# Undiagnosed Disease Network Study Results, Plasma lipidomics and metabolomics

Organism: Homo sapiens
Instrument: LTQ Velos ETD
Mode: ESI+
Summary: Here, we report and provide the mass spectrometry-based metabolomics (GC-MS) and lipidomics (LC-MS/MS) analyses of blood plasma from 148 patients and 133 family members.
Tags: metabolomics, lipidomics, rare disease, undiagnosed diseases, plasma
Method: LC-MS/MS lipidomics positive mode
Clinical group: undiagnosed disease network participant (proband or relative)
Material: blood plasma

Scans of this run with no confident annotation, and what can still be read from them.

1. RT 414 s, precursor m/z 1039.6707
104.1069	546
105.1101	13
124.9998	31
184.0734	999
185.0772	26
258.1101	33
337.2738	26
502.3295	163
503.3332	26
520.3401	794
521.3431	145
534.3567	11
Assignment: Tentative composition C52H101N2O14P2+. Class: Glycerophospholipids. (p = 0.84).
Peak assignments: 184.0734 C5H15NO4P+ | 104.1069 C5H14NO+

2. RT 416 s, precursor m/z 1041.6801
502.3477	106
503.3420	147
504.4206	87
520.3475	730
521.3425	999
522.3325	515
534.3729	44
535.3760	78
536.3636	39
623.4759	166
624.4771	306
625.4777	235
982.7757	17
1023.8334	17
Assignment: Tentative composition C52H101N2O14P2+. What was isolated is the M+2 isotope of that ion.

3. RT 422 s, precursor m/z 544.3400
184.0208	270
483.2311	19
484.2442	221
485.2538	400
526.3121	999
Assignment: Ion formula C28H51NO7P+; adduct and structure open. This scan alone may not settle the call. Some main peaks are unassigned, so the spectrum may be mixed.

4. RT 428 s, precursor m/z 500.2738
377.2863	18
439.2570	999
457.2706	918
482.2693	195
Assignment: Ion formula C23H44NNaO7P+; adduct and structure open. This scan alone may not settle the call.

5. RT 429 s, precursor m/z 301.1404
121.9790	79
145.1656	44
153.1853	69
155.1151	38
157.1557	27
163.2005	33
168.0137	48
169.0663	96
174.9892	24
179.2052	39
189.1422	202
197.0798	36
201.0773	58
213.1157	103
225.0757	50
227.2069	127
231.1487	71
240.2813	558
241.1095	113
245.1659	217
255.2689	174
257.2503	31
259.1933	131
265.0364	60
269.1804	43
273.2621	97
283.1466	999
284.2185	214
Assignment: Ion formula C16H22NaO4+; adduct and structure open. This ion alone may not settle the call. Some main peaks are unassigned, so the spectrum may be mixed.

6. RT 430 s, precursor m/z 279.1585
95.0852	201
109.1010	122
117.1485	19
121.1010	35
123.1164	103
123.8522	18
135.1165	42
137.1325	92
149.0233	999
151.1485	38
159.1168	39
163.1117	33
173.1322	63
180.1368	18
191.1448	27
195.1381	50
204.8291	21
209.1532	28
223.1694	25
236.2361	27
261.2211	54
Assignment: C16H23O4+; most likely C16H22O4 as [M+H]+. No structure assigned. Class: Benzene and substituted derivatives. (p = 0.94).
Peak assignments: 195.1381 C12H19O2+ loss of C4H4O2 | 173.1322 C13H17+ | 149.0233 C8H5O3+ | 137.1325 C10H17+ | 135.1165 C10H15+ | 123.1164 C9H15+ | 109.1010 C8H13+ | 95.0852 C7H11+
Ranked candidates for C16H22O4 [M+H]+: Dibutyl phthalate, CCCCOC(=O)c1ccccc1C(=O)OCCCC: 30% | Diisobutyl phthalate, CC(C)COC(=O)c1ccccc1C(=O)OCC(C)C: 7% | MEHP, CCCCC(CC)COC(=O)c1ccccc1C(=O)O: 5% | none of these: 58%

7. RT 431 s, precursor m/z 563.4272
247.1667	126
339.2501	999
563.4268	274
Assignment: Tentative composition C32H60NaO6+. (p = 0.69).
Peak assignments: 563.4268 C32H60NaO6+ precursor | 339.2501 C18H36NaO4+ | 247.1667 C14H24NaO2+

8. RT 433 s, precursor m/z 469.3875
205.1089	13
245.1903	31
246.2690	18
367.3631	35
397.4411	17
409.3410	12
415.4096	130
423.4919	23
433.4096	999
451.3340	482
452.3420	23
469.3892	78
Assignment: Tentative composition C28H53O5+. This scan alone may not settle the call. Some main peaks are unassigned, so the spectrum may be mixed.

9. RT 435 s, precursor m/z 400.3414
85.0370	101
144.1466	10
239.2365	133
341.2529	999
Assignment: Tentative composition C23H46NO4+.

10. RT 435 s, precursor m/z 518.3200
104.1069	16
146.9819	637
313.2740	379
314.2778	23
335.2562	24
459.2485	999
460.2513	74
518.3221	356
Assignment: Tentatively the lipid LPC 16:0 (C24H50NO7P, [M+Na]+). (p = 0.64).
Peak assignments: 518.3221 C24H50NNaO7P+ precursor | 459.2485 C21H41NaO7P+ loss of C3H9N | 313.2740 C19H37O3+ | 146.9819 C2H5NaO4P+

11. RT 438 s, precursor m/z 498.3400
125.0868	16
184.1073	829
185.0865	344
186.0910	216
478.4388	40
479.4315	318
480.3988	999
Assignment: Tentative composition C27H48NO7+. This scan alone may not settle the call. Some main peaks are unassigned, so the spectrum may be mixed.

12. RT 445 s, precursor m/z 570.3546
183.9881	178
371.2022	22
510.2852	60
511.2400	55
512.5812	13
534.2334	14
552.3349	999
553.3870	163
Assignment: Ion formula C30H53NO7P+; adduct and structure open. This scan alone may not settle the call. Some main peaks are unassigned, so the spectrum may be mixed.

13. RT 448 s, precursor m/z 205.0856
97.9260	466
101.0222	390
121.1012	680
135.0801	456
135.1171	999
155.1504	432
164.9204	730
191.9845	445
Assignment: Tentative composition C12H13O3+. This scan alone may not settle the call.

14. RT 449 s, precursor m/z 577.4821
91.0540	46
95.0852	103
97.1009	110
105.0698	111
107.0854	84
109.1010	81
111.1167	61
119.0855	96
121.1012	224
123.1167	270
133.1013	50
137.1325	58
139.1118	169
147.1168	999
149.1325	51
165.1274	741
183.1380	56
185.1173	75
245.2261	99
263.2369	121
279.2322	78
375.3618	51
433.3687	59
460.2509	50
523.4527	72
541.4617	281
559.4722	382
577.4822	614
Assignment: Tentative composition C36H65O5+. This scan alone may not settle the call. (p = 0.73).
Peak assignments: 577.4822 C36H65O5+ precursor | 559.4722 C36H63O4+ loss of H2O | 541.4617 C36H61O3+ loss of 2 H2O | 523.4527 C36H59O2+ loss of 3 H2O | 433.3687 C28H49O3+ | 375.3618 C26H47O+ | 279.2322 C18H31O2+ | 263.2369 C18H31O+ | 245.2261 C18H29+ | 185.1173 C10H17O3+ | 183.1380 C11H19O2+ | 165.1274 C11H17O+ | 149.1325 C11H17+ | 147.1168 C11H15+ | 139.1118 C9H15O+ | 137.1325 C10H17+ | 133.1013 C10H13+ | 123.1167 C9H15+ | 121.1012 C9H13+ | 119.0855 C9H11+ | 111.1167 C8H15+ | 109.1010 C8H13+ | 107.0854 C8H11+ | 105.0698 C8H9+ | 97.1009 C7H13+ | 95.0852 C7H11+ | 91.0540 C7H7+

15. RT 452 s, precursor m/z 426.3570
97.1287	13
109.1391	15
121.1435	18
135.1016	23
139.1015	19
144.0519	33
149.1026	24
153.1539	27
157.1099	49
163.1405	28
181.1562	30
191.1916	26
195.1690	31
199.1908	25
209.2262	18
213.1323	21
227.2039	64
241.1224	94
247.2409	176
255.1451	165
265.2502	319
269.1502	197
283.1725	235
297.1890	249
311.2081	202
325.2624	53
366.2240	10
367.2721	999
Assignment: Tentative composition C25H48NO4+.

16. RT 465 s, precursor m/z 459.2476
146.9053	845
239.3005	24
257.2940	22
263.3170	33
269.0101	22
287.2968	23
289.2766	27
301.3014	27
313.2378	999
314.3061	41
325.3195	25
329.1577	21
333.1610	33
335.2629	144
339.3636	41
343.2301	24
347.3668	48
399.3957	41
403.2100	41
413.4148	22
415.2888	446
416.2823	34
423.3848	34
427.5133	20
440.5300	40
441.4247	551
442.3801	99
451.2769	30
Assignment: Tentative composition C21H41NaO7P+. This scan alone may not settle the call.

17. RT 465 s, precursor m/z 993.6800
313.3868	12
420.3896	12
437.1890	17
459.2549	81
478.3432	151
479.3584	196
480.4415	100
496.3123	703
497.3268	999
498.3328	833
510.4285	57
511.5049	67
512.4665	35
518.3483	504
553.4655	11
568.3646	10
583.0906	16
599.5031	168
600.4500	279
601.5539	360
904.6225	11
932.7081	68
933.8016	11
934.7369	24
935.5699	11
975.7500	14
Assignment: Tentative composition C48H101N2O14P2+. What was isolated is the M+2 isotope of that ion. (p = 0.71)

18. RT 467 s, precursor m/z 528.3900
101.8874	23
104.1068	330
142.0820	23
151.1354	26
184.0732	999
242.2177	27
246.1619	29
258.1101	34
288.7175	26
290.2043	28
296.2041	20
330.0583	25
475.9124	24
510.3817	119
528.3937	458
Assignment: Neutral losses: H2O to 510.3817. By mass alone: 104.1068 C5H14NO+. Possible markers: 104.1068 (choline).

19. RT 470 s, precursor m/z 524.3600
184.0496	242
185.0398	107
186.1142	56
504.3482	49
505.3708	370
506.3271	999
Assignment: Tentative composition C26H53NO7P+. What was isolated is the M+2 isotope of that ion.
